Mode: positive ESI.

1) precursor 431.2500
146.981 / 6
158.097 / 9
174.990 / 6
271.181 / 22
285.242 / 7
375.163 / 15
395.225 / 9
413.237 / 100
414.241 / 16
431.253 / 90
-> Low-mass fragments fit 158.097 C11H12N+. Retention 5.6 min.

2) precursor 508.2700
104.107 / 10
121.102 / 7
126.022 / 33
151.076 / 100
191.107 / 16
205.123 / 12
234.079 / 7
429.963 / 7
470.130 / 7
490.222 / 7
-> Ion C27H42NO6S+, likely [M+H]+ of C27H41NO6S; structure open. A better scan would help confirm this. Retention 5.6 min.
Chance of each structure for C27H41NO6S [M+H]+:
- CC(=CCCC1(C)CCc2cc(O)c(C)c(C)c2O1)CCC=C(C)CCC(=O)NCCS(=O)(=O)O (in silico), p=0.15
- something else, p=0.85

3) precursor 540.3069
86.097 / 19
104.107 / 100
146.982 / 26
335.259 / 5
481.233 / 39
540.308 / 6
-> Neutral losses: C3H9N to 481.233. Ion C26H48NNaO7P+, likely [M+Na]+ of C26H48NO7P; structure open. Likely class: Glycerophospholipids. Retention 5.7 min.

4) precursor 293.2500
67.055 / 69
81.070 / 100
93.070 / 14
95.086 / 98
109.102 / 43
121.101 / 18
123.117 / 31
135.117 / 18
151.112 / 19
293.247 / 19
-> Peaks explained: 95.086 C7H11+, 81.070 C6H9+. Ion C19H33O2+, likely [M+H]+ of C19H32O2; structure open. Retention 5.5 min.

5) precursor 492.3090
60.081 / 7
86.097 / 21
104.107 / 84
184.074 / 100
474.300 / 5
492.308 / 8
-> Assigned ions: 184.074 C5H15NO4P+, 104.107 C5H14NO+. A weak lead: LPC 16:2, C24H46NO7P, [M+H]+. Retention 5.5 min.

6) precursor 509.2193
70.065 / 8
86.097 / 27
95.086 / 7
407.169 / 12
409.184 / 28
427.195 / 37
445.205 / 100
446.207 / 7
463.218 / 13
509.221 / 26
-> Neutral losses: CH2O2 + H2O to 445.205. Low-mass fragments fit 95.086 C7H11+, 86.097 C5H12N+, 70.065 C4H8N+. Possible markers: 86.097 (leucine or isoleucine immonium). Retention 4.7 min.

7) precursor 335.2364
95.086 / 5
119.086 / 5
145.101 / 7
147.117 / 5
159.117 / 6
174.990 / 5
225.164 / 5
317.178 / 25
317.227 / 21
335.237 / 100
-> Neutral losses: H2O to 317.227. Best ion formula, uncertain: C24H31O+. A better scan would help confirm this. Retention 4.8 min.

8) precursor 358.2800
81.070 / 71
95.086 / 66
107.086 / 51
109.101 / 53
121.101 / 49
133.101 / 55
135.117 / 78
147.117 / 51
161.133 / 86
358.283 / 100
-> Low-mass fragments fit 135.117 C10H15+, 95.086 C7H11+, 81.070 C6H9+. Retention 5.0 min.

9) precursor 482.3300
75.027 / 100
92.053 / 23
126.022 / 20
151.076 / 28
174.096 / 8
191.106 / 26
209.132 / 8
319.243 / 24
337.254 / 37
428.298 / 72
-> Neutral losses: 3 H2O to 428.298. Fragments: 428.298 C27H42NOS+, 337.254 C24H33O+, 319.243 C24H31+, 191.106 C12H15O2+, 151.076 C9H11O2+, 75.027 C3H7S+. Tentatively CSCCNC(=O)CCC(C)C1CCC2C3C(O)CC4CC(O)CCC4(C)C3CC(O)C12C or a related isomer (C27H47NO4S, [M+H]+). Likely class: Steroids and steroid derivatives. Retention 5.1 min.
Chance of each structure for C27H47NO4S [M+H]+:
- CSCCNC(=O)CCC(C)C1CCC2C3C(O)CC4CC(O)CCC4(C)C3CC(O)C12C, p=0.40
- CSCCNC(=O)CCC(C)C1CCC2C3C(O)C(O)C4CC(O)CCC4(C)C3CCC12C, p=0.13
- something else, p=0.47

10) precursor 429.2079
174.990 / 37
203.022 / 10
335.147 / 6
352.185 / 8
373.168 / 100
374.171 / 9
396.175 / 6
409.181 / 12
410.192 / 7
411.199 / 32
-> Neutral losses: H2O to 411.199. Best ion formula, uncertain: C26H26FN4O+. Another ion of the same compound would help confirm this. Retention 5.7 min.

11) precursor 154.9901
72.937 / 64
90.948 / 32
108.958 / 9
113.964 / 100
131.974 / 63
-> Likely inorganic or metal-containing ion. Retention 5.1 min.

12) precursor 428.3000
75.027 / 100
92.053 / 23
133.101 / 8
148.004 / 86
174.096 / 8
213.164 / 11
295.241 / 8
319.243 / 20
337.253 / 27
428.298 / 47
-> Ion formula C23H42NO6+; adduct and structure open. A better scan would help confirm this. Some main peaks are unassigned, so the spectrum may be mixed. Retention 5.1 min.

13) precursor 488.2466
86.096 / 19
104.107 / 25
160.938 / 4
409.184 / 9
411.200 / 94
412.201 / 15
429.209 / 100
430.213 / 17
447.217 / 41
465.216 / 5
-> Low-mass fragments fit 104.107 C5H14NO+, 86.096 C5H12N+. Possible markers: 104.107 (choline), 86.096 (leucine or isoleucine immonium). Retention 5.3 min.

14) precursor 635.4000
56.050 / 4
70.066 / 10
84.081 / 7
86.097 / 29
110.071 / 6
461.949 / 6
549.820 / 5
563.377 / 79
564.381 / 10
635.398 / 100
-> Low-mass fragments fit 86.097 C5H12N+, 84.081 C5H10N+, 70.066 C4H8N+. Possible markers: 86.097 (leucine or isoleucine immonium). Retention 5.2 min.

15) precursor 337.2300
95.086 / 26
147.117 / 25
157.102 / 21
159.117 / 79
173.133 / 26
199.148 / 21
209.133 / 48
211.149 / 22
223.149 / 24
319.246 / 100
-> Low-mass fragments fit 173.133 C13H17+, 159.117 C12H15+, 95.086 C7H11+. Retention 4.8 min.

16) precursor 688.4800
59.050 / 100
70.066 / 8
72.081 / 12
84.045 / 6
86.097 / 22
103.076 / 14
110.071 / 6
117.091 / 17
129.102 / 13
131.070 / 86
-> Low-mass fragments fit 131.070 C6H11O3+, 86.097 C5H12N+, 59.050 C3H7O+. Possible markers: 86.097 (leucine or isoleucine immonium). Retention 5.5 min.

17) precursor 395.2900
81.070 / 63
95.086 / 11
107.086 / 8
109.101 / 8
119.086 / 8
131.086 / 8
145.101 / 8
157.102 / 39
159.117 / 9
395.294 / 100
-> Low-mass fragments fit 157.102 C12H13+, 95.086 C7H11+, 81.070 C6H9+. Formula candidates: C22H39N2O4+ 0.69. Top candidate: [M+H]+ of C22H38N2O4. Retention 4.9 min.

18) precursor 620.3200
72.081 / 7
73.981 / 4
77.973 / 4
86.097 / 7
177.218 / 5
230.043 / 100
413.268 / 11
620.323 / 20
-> Formula candidates: C29H51NO11P+ 0.66. Top candidate: [M+H]+ of C29H50NO11P. Under C29H51NO11P+: fragments: 230.043 C5H13NO7P+, 86.097 C5H12N+, 72.081 C4H10N+. Retention 5.5 min.

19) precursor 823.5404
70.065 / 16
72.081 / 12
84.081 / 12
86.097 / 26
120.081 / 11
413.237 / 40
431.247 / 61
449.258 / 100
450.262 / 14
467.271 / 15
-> Low-mass fragments fit 86.097 C5H12N+, 84.081 C5H10N+, 70.065 C4H8N+. Possible markers: 86.097 (leucine or isoleucine immonium), 70.065 (proline immonium). Retention 5.7 min.

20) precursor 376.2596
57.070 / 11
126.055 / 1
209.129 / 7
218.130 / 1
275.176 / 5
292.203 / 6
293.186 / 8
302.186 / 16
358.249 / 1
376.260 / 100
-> [M+H]+ of C21H33N3O3, probably CC(C)(C)C(=O)Nc1cc(NC(=O)C(C)(C)C)cc(NC(=O)C(C)(C)C)c1. Likely class: Benzene and substituted derivatives. Retention 5.2 min.
Chance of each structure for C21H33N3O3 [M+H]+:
- CC(C)(C)C(=O)Nc1cc(NC(=O)C(C)(C)C)cc(NC(=O)C(C)(C)C)c1, p=0.76
- something else, p=0.24

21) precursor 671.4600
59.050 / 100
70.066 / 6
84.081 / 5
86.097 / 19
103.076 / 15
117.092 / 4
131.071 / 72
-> Low-mass fragments fit 131.071 C6H11O3+, 86.097 C5H12N+, 59.050 C3H7O+. Possible markers: 86.097 (leucine or isoleucine immonium). Formula candidates: C32H68N2O10P+ 0.22; C34H63N4O9+ 0.14. Retention 5.5 min.

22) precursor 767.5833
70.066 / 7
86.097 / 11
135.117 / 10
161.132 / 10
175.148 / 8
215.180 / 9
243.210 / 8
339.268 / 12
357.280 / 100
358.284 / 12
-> Low-mass fragments fit 161.132 C12H17+, 135.117 C10H15+, 86.097 C5H12N+. Retention 5.7 min.

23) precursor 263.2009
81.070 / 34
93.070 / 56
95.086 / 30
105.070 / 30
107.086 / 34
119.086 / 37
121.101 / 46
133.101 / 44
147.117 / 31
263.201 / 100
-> Peaks explained: 133.101 C10H13+, 121.101 C9H13+, 119.086 C9H11+, 107.086 C8H11+, 93.070 C7H9+, 81.070 C6H9+. A weak lead: FA 17:3;O, C17H28O3, [M+H-H2O]+. Retention 5.7 min.

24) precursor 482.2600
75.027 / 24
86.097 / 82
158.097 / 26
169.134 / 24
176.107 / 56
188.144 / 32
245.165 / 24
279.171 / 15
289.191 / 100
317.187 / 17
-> Low-mass fragments fit 169.134 C9H17N2O+, 158.097 C11H12N+, 86.097 C5H12N+. Possible markers: 86.097 (leucine or isoleucine immonium). Retention 4.8 min.

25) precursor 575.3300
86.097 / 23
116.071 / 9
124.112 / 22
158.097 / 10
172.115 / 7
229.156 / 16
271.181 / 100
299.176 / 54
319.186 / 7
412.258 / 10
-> Low-mass fragments fit 158.097 C11H12N+, 124.112 C8H14N+, 86.097 C5H12N+. Possible markers: 86.097 (leucine or isoleucine immonium). Retention 5.5 min.

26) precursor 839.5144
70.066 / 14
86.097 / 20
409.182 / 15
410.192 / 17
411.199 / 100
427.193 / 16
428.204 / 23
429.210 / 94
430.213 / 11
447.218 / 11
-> Low-mass fragments fit 86.097 C5H12N+, 70.066 C4H8N+. Possible markers: 86.097 (leucine or isoleucine immonium). Retention 5.7 min.

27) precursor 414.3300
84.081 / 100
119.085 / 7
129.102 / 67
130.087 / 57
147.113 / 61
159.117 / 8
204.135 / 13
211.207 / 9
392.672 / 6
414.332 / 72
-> Low-mass fragments fit 147.113 C6H15N2O2+, 130.087 C6H12NO2+, 84.081 C5H10N+. Possible markers: 84.081 (lysine or pipecolate immonium). Retention 5.2 min.

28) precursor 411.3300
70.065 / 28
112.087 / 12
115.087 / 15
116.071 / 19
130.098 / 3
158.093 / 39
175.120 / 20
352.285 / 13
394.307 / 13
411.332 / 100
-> Low-mass fragments fit 158.093 C6H12N3O2+, 116.071 C5H10NO2+, 70.065 C4H8N+. Possible markers: 70.065 (proline immonium). Retention 5.6 min.

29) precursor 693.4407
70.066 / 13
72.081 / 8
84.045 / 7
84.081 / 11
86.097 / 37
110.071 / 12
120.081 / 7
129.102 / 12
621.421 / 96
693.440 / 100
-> Low-mass fragments fit 110.071 C5H8N3+, 86.097 C5H12N+, 70.066 C4H8N+. Possible markers: 86.097 (leucine or isoleucine immonium). Retention 5.5 min.

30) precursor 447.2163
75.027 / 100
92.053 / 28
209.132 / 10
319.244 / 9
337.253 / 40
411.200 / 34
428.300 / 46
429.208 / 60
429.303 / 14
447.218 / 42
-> Neutral losses: H2O to 429.208. Retention 5.1 min.

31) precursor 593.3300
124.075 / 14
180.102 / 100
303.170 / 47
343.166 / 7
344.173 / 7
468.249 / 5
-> [M+H]+ of C33H44N4O6; best candidate, uncertain: Urobilinogen, CCC1=C(C)C(Cc2[nH]c(Cc3[nH]c(CC4NC(=O)C(C)=C4CC)c(C)c3CCC(=O)O)c(CCC(=O)O)c2C)NC1=O. Likely class: Tetrapyrroles and derivatives. Retention 5.0 min.
Chance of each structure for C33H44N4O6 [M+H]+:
- Urobilinogen, CCC1=C(C)C(Cc2[nH]c(Cc3[nH]c(CC4NC(=O)C(C)=C4CC)c(C)c3CCC(=O)O)c(CCC(=O)O)c2C)NC1=O, p=0.70
- CCC1=C(C)C(Cc2[nH]c(Cc3[nH]c(CC4NC(=O)C(CC)=C4C)c(C)c3CCC(=O)O)c(CCC(=O)O)c2C)NC1=O, p=0.06
- something else, p=0.24

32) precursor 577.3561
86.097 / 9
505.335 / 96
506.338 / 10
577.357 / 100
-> [M+Na]+ of C27H54O11; best candidate, uncertain: CCCCCCCCOCCOCCOCCOCCOCCOCCOCCOCCOCCC(=O)O. Retention 4.9 min.
Chance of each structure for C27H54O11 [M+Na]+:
- CCCCCCCCOCCOCCOCCOCCOCCOCCOCCOCCOCCC(=O)O, p=0.51
- something else, p=0.49

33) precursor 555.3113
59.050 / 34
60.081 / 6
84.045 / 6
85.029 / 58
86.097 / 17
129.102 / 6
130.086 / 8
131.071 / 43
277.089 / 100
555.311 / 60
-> Low-mass fragments fit 131.071 C6H11O3+, 85.029 C4H5O2+, 59.050 C3H7O+. Possible markers: 85.029 (the acylcarnitine marker). Retention 4.9 min.

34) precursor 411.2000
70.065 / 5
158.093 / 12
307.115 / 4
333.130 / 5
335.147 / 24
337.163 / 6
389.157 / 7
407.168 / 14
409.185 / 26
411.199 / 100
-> Low-mass fragments fit 70.065 C4H8N+. Possible markers: 70.065 (proline immonium). Retention 5.6 min.

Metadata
Sample origin: Mus musculus
Instrument: Q Exactive
Study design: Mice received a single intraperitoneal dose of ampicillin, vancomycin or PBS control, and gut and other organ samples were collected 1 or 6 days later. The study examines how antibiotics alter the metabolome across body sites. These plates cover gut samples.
Material: caecum
Method: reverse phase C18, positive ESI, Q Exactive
Extract: methanol-water (1:1)
Project: ABX 3D Mouse Plates 1-16
Repository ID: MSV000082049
